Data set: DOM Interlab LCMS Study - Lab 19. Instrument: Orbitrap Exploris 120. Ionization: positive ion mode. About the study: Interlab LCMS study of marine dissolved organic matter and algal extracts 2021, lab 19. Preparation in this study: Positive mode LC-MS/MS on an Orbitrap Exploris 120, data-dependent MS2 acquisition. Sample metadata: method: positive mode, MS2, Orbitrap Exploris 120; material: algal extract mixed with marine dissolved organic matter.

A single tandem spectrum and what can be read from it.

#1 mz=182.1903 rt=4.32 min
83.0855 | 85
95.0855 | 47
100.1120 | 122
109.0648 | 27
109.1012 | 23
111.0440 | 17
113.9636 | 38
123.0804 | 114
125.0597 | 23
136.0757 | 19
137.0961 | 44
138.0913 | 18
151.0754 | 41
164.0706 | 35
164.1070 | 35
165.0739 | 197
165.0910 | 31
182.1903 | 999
Composition C12H24N+; not identified further.
